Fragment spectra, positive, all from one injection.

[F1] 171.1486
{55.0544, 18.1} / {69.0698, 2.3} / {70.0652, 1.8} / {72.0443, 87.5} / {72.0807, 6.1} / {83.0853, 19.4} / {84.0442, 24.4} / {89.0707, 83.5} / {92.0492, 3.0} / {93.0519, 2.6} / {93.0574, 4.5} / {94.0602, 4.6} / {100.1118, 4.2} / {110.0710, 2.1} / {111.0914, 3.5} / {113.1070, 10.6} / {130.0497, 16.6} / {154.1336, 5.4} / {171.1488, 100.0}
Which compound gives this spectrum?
Likely formula C9H18N2O ([M+H]+, ion C9H19N2O+). (p = 0.87). Observed at 5.3 min.
Structure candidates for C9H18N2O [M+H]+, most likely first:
3-Cyclohexyl-1,1-dimethylurea, CN(C)C(=O)NC1CCCCC1 27%
not listed 73%
Assigned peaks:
55.0544 C4H7+
72.0443 C3H6NO+
72.0807 C4H10N+
83.0853 C6H11+
84.0442 C4H6NO+
89.0707 C3H9N2O+
100.1118 C6H14N+
111.0914 C6H11N2+
113.1070 C6H13N2+
171.1488 precursor

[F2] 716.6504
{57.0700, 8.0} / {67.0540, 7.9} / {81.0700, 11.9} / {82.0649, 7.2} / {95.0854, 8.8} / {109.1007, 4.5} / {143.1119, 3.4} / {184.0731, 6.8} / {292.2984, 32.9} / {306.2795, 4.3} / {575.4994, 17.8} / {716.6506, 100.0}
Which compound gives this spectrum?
Probably Cer 44:1;O3, C44H87NO4, as [M+Na]+. Another ion of the same compound would help confirm this. (p = 0.85). Observed at 5.1 min.
Assigned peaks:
57.0700 C4H9+
67.0540 C5H7+
81.0700 C6H9+
82.0649 C5H8N+
95.0854 C7H11+
109.1007 C8H13+
292.2984 C20H38N+
306.2795 C20H36NO+
575.4994 C35H68NaO4+
716.6506 precursor

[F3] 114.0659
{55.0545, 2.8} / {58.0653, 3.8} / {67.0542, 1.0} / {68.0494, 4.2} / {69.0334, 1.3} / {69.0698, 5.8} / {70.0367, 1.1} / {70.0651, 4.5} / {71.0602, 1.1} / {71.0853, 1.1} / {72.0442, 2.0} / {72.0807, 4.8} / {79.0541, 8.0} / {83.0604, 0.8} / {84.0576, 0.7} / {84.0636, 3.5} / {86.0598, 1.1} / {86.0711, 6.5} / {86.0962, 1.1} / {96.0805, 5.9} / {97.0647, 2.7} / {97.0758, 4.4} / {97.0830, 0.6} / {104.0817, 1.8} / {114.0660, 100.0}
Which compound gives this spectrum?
Ion formula C4H8N3O+; adduct and structure open. Observed at 5.1 min.

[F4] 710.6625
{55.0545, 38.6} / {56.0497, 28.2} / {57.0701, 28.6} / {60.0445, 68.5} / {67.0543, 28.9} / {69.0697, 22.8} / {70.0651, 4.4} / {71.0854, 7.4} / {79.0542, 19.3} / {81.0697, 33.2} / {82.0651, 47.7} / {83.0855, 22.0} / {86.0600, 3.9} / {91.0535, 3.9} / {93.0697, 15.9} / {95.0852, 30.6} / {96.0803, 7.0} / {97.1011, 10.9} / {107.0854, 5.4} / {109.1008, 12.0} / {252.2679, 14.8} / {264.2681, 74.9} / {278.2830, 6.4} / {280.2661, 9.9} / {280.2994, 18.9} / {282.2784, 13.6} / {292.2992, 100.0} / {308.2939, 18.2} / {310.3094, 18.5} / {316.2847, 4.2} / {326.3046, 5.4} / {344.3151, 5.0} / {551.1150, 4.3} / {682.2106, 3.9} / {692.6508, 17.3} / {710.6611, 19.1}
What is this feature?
Best ion formula, uncertain: C44H88NO5+. (p = 0.71). Observed at 5.1 min.
Assigned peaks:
55.0545 C4H7+
56.0497 C3H6N+
57.0701 C4H9+
60.0445 C2H6NO+
67.0543 C5H7+
69.0697 C5H9+
70.0651 C4H8N+
71.0854 C5H11+
79.0542 C6H7+
81.0697 C6H9+
82.0651 C5H8N+
83.0855 C6H11+
93.0697 C7H9+
95.0852 C7H11+
96.0803 C6H10N+
97.1011 C7H13+
107.0854 C8H11+
109.1008 C8H13+
252.2679 C17H34N+
264.2681 C18H34N+
278.2830 C19H36N+
280.2994 C19H38N+
282.2784 C18H36NO+
292.2992 C20H38N+
308.2939 C20H38NO+
310.3094 C20H40NO+
316.2847 C18H38NO3+
326.3046 C20H40NO2+
344.3151 C20H42NO3+
710.6611 precursor

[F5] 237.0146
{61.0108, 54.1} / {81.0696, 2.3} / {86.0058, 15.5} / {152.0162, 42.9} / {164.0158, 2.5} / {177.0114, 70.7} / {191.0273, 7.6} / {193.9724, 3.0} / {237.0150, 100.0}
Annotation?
Tentatively 2-(4,5-dihydro-1,3-thiazol-2-yl)-1,3-benzothiazol-6-ol, Oc1ccc2nc(C3=NCCS3)sc2c1 (C10H8N2OS2, [M+H]+). Likely class: Benzothiazoles. (p = 0.52). Observed at 5.0 min.
Structure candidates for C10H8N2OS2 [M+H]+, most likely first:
2-(4,5-dihydro-1,3-thiazol-2-yl)-1,3-benzothiazol-6-ol, Oc1ccc2nc(C3=NCCS3)sc2c1 52%
2-(4,5-dihydro-1,3-thiazol-2-yl)-1,2-benzothiazol-3-one, O=c1c2ccccc2sn1C1=NCCS1 4%
2-(4,5-dihydro-1,3-thiazol-2-yl)-1,3-benzothiazol-4-ol, Oc1cccc2sc(C3=NCCS3)nc12 4%
not listed 40%
Assigned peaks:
61.0108 C2H5S+
86.0058 C3H4NS+
152.0162 C7H6NOS+
177.0114 C8H5N2OS+
191.0273 C9H7N2OS+
237.0150 precursor

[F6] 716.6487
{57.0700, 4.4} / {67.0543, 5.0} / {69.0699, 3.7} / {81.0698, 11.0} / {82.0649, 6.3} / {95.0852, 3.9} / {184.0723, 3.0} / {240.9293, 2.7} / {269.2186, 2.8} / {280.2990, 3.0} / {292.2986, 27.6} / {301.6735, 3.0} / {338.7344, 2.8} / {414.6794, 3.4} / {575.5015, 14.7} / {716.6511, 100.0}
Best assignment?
Fragments with one fitting formula: 95.0852 C7H11+, 82.0649 C5H8N+, 81.0698 C6H9+, 69.0699 C5H9+, 67.0543 C5H7+, 57.0700 C4H9+. No formula scored well. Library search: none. Observed at 5.3 min.

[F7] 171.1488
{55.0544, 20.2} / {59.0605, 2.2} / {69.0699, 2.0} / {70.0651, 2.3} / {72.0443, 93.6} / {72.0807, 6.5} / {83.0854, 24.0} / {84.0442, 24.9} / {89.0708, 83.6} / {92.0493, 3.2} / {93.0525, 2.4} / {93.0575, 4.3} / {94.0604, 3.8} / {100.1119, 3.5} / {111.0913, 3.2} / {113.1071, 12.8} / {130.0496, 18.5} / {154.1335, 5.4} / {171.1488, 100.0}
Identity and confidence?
Likely formula C9H18N2O ([M+H]+, ion C9H19N2O+). (p = 0.87). Observed at 5.1 min.
Structure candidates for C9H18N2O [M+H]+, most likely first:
3-Cyclohexyl-1,1-dimethylurea, CN(C)C(=O)NC1CCCCC1 27%
not listed 73%
Assigned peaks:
55.0544 C4H7+
72.0443 C3H6NO+
72.0807 C4H10N+
83.0854 C6H11+
84.0442 C4H6NO+
89.0708 C3H9N2O+
113.1071 C6H13N2+
171.1488 precursor

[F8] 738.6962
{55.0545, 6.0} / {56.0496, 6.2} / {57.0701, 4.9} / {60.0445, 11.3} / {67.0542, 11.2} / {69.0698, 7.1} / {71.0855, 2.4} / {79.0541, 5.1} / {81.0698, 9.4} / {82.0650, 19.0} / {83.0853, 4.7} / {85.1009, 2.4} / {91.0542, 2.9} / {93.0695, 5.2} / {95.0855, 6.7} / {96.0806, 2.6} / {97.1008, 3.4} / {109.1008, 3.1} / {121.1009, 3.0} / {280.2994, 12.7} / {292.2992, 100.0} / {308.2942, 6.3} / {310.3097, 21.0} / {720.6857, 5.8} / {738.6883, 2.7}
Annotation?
Best ion formula, uncertain: C46H92NO5+. (p = 0.71). Observed at 5.2 min.
Assigned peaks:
55.0545 C4H7+
56.0496 C3H6N+
57.0701 C4H9+
60.0445 C2H6NO+
67.0542 C5H7+
69.0698 C5H9+
79.0541 C6H7+
81.0698 C6H9+
82.0650 C5H8N+
83.0853 C6H11+
93.0695 C7H9+
95.0855 C7H11+
280.2994 C19H38N+
292.2992 C20H38N+
308.2942 C20H38NO+
310.3097 C20H40NO+
720.6857 C46H90NO4+
738.6883 precursor

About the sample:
Species: Mus musculus
MS platform: Q Exactive
This injection: material: stomach tissue; health: uninfected; time: 12 days; stomach position: right; method: C8 reverse phase, positive ESI, Q Exactive Plus, ddMS2
Dataset: Mice GIMap Stomach Positive
Accession: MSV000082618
